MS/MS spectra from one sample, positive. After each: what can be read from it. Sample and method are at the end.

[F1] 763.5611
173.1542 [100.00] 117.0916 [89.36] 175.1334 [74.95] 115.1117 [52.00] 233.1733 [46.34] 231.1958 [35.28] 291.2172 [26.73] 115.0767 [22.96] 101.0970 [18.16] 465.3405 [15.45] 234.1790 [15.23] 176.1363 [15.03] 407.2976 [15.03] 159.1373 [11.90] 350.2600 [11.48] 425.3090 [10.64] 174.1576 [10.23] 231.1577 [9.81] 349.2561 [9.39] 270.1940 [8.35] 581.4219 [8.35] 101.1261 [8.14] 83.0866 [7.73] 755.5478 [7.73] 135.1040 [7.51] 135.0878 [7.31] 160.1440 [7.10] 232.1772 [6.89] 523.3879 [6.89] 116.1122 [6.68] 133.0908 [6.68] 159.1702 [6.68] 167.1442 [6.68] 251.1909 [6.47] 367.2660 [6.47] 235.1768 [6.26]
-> Low-mass fragments fit 160.1440 C7H18N3O+, 83.0866 C6H11+. Formula: undetermined. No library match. RT = 581 s

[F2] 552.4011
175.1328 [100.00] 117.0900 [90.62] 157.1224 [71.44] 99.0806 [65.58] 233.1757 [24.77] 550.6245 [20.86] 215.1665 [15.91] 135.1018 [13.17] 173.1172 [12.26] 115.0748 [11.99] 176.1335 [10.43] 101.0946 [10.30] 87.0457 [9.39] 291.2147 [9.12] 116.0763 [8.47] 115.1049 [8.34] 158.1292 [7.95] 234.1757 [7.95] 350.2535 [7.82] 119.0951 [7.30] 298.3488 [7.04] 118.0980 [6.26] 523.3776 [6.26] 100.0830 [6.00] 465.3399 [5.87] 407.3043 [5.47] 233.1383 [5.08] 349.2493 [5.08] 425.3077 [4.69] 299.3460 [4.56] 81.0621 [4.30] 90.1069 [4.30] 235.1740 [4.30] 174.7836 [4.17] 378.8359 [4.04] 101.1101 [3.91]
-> Low-mass fragments fit 118.0980 C4H12N3O+, 87.0457 C4H7O2+. Candidate ion formulas, none certain: C28H59NO7P+, score 0.33. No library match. RT = 483 s

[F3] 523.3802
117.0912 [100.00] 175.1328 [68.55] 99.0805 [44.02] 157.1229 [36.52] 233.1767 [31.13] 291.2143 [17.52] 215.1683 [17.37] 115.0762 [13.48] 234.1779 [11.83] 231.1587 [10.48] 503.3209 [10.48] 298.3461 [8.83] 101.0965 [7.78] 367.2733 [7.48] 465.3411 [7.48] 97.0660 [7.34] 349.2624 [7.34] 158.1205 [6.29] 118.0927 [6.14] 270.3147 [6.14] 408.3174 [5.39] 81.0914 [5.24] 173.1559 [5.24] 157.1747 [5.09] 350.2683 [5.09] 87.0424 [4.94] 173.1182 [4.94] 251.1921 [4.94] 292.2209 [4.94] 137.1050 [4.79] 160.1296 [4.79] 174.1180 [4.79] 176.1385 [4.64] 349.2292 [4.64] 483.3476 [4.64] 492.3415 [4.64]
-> Ion C27H55O9+, likely [M+H]+ of C27H54O9; structure open. RT = 473 s.
Peak formulas, by exact mass: 87.0424: C4H7O2+; 97.0660: C6H9O+; 99.0805: C6H11O+; 101.0965: C6H13O+; 115.0762: C6H11O2+; 117.0912: C6H13O2+; 157.1229: C9H17O2+; 173.1182: C9H17O3+; 175.1328: C9H19O3+; 231.1587: C12H23O4+; 233.1767: C12H25O4+; 291.2143: C15H31O5+; 349.2624: C18H37O6+; 367.2733: C18H39O7+; 465.3411: C24H49O8+ loss of C3H6O; 483.3476: C24H51O9+ loss of C3H4

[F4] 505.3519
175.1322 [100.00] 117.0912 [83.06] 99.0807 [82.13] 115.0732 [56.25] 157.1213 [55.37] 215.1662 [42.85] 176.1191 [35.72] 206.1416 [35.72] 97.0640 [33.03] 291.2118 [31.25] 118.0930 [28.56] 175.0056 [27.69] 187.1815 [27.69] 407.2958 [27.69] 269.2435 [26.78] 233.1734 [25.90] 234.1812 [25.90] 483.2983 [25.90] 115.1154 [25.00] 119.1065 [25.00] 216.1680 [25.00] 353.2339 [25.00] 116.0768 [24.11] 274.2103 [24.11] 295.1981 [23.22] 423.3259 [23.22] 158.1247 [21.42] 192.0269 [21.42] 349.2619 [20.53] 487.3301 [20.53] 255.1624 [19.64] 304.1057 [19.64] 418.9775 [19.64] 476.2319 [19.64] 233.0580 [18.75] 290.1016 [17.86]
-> Tentative composition C30H49O6+. RT = 464 s.
Peak formulas, by exact mass: 97.0640: C6H9O+; 99.0807: C6H11O+; 117.0912: C6H13O2+; 119.1065: C6H15O2+; 157.1213: C9H17O2+; 175.1322: C9H19O3+; 215.1662: C12H23O3+; 233.1734: C12H25O4+; 349.2619: C18H37O6+; 353.2339: C20H33O5+; 407.2958: C28H39O2+ loss of C2H10O4; 423.3259: C29H43O2+ loss of CH6O4

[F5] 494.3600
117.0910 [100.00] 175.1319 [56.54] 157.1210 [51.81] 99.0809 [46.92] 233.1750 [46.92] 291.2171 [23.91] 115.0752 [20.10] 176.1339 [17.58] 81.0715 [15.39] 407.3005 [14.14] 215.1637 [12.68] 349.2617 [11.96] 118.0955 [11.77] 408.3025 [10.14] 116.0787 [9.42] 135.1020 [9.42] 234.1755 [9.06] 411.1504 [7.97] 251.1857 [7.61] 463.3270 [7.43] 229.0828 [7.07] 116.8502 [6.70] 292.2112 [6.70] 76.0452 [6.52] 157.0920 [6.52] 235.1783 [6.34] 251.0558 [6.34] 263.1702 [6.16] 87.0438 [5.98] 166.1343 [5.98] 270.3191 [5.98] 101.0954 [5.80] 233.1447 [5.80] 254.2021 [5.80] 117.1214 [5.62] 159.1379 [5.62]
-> Low-mass fragments fit 87.0438 C4H7O2+, 81.0715 C6H9+. Candidate ion formulas, none certain: C25H53NO6P+, score 0.36. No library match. RT = 462 s

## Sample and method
Sample origin: Homo sapiens
Mass spectrometer: maXis
Study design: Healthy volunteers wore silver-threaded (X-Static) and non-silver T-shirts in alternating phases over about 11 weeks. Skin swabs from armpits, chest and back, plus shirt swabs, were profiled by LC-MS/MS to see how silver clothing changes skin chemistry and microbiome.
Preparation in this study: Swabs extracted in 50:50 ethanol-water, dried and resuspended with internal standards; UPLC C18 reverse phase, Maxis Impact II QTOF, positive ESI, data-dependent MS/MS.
Time: Week 4
Clinical group: healthy
Material: skin swab, armpit
Method: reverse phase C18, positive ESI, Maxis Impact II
Project: Lululemon clothes study
Keywords: clothes, beauty
MassIVE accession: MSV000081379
